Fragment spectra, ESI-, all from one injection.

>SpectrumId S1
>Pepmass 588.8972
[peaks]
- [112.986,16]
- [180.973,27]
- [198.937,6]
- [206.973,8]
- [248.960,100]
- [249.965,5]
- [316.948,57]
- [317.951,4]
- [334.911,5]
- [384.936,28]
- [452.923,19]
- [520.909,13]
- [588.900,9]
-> Reads as inorganic or metal-containing ion. (p = 0.80).

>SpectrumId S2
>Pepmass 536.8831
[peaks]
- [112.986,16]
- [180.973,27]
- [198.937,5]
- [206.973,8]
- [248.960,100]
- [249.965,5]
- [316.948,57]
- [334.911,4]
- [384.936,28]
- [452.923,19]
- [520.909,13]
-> Reads as inorganic or metal-containing ion. (p = 0.80).

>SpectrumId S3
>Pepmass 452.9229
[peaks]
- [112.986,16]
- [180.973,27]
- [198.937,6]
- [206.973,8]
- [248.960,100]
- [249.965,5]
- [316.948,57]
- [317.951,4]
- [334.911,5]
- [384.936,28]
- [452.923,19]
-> Reads as inorganic or metal-containing ion. (p = 0.80).

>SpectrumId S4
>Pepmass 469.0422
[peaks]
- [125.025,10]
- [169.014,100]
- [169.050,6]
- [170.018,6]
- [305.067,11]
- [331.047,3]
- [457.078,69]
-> Ion formula probably C22H13O12-. (p = 0.51).
Annotated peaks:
169.014: C7H5O5-

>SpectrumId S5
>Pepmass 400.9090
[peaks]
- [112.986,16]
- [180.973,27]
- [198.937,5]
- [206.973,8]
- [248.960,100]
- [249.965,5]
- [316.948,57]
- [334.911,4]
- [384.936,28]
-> Reads as inorganic or metal-containing ion. (p = 0.80).

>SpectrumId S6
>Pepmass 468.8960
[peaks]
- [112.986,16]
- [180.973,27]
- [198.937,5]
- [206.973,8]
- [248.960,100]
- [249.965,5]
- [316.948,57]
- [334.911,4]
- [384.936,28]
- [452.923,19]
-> Reads as inorganic or metal-containing ion. (p = 0.80).

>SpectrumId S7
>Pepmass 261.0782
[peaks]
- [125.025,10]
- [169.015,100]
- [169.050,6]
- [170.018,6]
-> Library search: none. Formula candidates: C14H13O5- (score 0.51, explains 89%). The first would be C14H14O5 as [M-H]-. Under C14H13O5-: fragments: 169.050 C8H9O4-, 169.015 C7H5O5-.

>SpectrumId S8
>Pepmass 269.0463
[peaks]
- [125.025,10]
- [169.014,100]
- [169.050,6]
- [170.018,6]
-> Ion formula probably C15H9O5-. (p = 0.78).
Annotated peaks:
169.014: C7H5O5-

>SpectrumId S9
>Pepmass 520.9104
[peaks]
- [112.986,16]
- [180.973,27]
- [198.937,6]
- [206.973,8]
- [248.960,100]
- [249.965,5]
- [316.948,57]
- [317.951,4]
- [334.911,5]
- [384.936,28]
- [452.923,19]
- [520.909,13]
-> Reads as inorganic or metal-containing ion. (p = 0.80).

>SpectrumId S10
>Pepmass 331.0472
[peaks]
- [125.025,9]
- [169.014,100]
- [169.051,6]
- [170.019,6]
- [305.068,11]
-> Likely formula C16H12O8 ([M-H]-, ion C16H11O8-). (p = 0.80).
Annotated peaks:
169.014: C7H5O5-

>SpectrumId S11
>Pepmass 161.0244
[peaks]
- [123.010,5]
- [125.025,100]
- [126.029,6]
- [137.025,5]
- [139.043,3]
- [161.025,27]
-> Composition C9H5O3-; not identified further.

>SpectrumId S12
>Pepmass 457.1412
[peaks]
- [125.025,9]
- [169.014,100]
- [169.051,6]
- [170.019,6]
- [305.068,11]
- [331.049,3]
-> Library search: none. Formula candidates: C23H22FN2O7- (score 0.17, explains 95%).

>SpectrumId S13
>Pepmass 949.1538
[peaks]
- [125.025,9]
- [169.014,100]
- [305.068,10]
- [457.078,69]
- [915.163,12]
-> Likely formula C40H38O27 ([M-H]-, ion C40H37O27-). (p = 0.76).
Annotated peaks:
457.078: C22H17O11-
305.068: C15H13O7-
169.014: C7H5O5-

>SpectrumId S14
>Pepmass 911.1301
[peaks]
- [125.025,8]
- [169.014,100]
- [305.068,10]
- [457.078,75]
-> Ion formula probably C44H31O22-. (p = 0.74).
Annotated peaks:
457.078: C22H17O11-
305.068: C15H13O7-
169.014: C7H5O5-

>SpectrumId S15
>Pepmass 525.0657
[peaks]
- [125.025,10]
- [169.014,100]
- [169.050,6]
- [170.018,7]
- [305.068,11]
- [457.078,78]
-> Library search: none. Formula candidates: C25H17O13- (score 0.58, explains 91%); C17H21N2O15S- (score 0.13, explains 97%). The first would be C25H18O13 as [M-H]-.
